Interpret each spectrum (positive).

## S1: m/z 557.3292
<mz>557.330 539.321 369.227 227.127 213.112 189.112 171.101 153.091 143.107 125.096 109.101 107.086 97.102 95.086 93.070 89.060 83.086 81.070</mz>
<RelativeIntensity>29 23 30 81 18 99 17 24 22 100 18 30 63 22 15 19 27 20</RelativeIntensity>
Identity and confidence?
Tentative composition C29H49O10+. This ion alone may not settle the call. Retention time: 290 s.
Annotated peaks: 81.070 C6H9+ | 83.086 C6H11+ | 89.060 C4H9O2+ | 93.070 C7H9+ | 95.086 C7H11+ | 97.102 C7H13+ | 107.086 C8H11+ | 109.101 C8H13+ | 125.096 C8H13O+ | 143.107 C8H15O2+ | 153.091 C9H13O2+ | 171.101 C9H15O3+ | 189.112 C9H17O4+ | 213.112 C11H17O4+ | 227.127 C12H19O4+ | 369.227 C20H33O6+ | 539.321 C29H47O9+ loss of H2O | 557.330 C29H49O10+ precursor

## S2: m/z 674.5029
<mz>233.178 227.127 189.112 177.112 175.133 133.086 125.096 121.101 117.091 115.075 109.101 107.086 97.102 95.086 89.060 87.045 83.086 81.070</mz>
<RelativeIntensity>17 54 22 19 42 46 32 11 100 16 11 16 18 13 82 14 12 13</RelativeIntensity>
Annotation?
Tentatively PPG (11), CC(O)COC(C)COC(C)COC(C)COC(C)COC(C)COC(C)COC(C)COC(C)COC(C)COC(C)CO (C33H68O12, [M+NH4]+). Likely class: Organooxygen compounds. This scan alone may not settle the call. Retention time: 290 s.
Annotated peaks: 81.070 C6H9+ | 83.086 C6H11+ | 87.045 C4H7O2+ | 89.060 C4H9O2+ | 95.086 C7H11+ | 97.102 C7H13+ | 107.086 C8H11+ | 109.101 C8H13+ | 115.075 C6H11O2+ | 117.091 C6H13O2+ | 121.101 C9H13+ | 125.096 C8H13O+ | 175.133 C9H19O3+ | 177.112 C8H17O4+ | 189.112 C9H17O4+ | 227.127 C12H19O4+ | 233.178 C15H23NO+•
Chance of each structure for C33H68O12 [M+NH4]+: 60% PPG (11), CC(O)COC(C)COC(C)COC(C)COC(C)COC(C)COC(C)COC(C)COC(C)COC(C)COC(C)CO | 40% something else

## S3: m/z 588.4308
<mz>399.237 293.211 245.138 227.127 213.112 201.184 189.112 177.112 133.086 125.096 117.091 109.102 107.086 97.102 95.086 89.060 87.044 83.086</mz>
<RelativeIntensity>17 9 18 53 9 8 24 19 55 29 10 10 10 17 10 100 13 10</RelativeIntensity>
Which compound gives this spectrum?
C28H62NO11+; most likely C28H58O11 as [M+NH4]+. No structure assigned. Likely class: Organooxygen compounds. This scan alone may not settle the call. Retention time: 291 s.
Annotated peaks: 83.086 C6H11+ | 87.044 C4H7O2+ | 89.060 C4H9O2+ | 95.086 C7H11+ | 97.102 C7H13+ | 107.086 C8H11+ | 109.102 C8H13+ | 117.091 C6H13O2+ | 125.096 C8H13O+ | 177.112 C8H17O4+ | 189.112 C9H17O4+ | 201.184 C12H25O2+ | 213.112 C11H17O4+ | 227.127 C12H19O4+ | 245.138 C12H21O5+ | 293.211 C18H29O3+
Chance of each structure for C28H58O11 [M+NH4]+: 28% CCCCCCCCOCCOCCOCCOCCOCCOCCOCCOCCOCCOCCO | 5% CCCCC(CC)COCCOCCOCCOCCOCCOCCOCCOCCOCCOCCO | 67% something else

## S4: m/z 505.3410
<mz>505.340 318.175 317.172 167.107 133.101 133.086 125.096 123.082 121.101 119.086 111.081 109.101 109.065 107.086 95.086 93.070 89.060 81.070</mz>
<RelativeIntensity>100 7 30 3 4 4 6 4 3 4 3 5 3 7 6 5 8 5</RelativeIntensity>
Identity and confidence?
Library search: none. No confident formula. By mass alone: 125.096 C8H13O+, 121.101 C9H13+, 119.086 C9H11+, 111.081 C7H11O+, 109.101 C8H13+, 109.065 C7H9O+, 107.086 C8H11+, 95.086 C7H11+, 93.070 C7H9+, 89.060 C4H9O2+, 81.070 C6H9+. Retention time: 291 s.

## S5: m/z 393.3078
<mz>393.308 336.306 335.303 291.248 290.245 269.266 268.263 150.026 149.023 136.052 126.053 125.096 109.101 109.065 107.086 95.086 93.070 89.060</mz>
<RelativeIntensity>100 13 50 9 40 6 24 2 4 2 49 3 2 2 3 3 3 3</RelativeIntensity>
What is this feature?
Likely Myristamidopropyl betaine, CCCCCCCCCCCCCC(=O)NCCC[N+](C)(C)CC(=O)[O-] or a close isomer (C21H42N2O3, [M+Na]+). Likely class: Carboxylic acids and derivatives. Retention time: 292 s.
Annotated peaks: 93.070 C7H9+ | 95.086 C7H11+ | 107.086 C8H11+ | 109.065 C7H9O+ | 109.101 C8H13+ | 125.096 C8H13O+ | 126.053 C4H9NNaO2+ | 268.263 C17H34NO+ | 290.245 C17H33NNaO+ | 335.303 C19H40N2NaO+ loss of C2H2O2 | 393.308 C21H42N2NaO3+ precursor
Chance of each structure for C21H42N2O3 [M+Na]+: 70% Myristamidopropyl betaine, CCCCCCCCCCCCCC(=O)NCCC[N+](C)(C)CC(=O)[O-] | 30% something else

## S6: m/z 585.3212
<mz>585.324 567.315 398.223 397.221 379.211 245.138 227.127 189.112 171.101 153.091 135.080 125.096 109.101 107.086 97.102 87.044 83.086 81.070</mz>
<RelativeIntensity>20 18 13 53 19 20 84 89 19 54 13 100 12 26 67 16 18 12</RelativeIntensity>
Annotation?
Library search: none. No confident formula. By mass alone: 135.080 C9H11O+, 125.096 C8H13O+, 109.101 C8H13+, 107.086 C8H11+, 97.102 C7H13+, 87.044 C4H7O2+, 83.086 C6H11+, 81.070 C6H9+. Retention time: 292 s.

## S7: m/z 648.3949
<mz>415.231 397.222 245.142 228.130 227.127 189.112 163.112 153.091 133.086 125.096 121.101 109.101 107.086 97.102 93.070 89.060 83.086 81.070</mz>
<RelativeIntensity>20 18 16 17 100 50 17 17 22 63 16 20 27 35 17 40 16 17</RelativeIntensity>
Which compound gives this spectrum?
Tentative composition C32H58NO12+. Retention time: 292 s.
Annotated peaks: 81.070 C6H9+ | 83.086 C6H11+ | 89.060 C4H9O2+ | 93.070 C7H9+ | 97.102 C7H13+ | 107.086 C8H11+ | 109.101 C8H13+ | 121.101 C9H13+ | 125.096 C8H13O+ | 153.091 C9H13O2+ | 163.112 C11H15O+ | 189.112 C9H17O4+ | 227.127 C12H19O4+ | 245.142 C15H19NO2+• | 397.222 C21H33O7+ | 415.231 C21H35O8+

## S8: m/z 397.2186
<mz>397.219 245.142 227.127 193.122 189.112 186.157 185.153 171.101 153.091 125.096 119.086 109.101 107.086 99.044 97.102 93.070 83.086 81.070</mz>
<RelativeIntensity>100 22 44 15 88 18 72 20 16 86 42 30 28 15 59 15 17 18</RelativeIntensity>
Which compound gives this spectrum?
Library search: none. No confident formula. By mass alone: 125.096 C8H13O+, 119.086 C9H11+, 109.101 C8H13+, 107.086 C8H11+, 99.044 C5H7O2+, 97.102 C7H13+, 93.070 C7H9+, 83.086 C6H11+, 81.070 C6H9+. Retention time: 293 s.

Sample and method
Source given for the study: environmental samples
MS platform: Q Exactive
Preparation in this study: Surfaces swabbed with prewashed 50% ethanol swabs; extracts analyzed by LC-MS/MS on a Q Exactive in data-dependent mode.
Sample: setting: roommates apartment; extract: 50% ethanol swab; material: surface swab
Title: MS Human Habitat Group 4
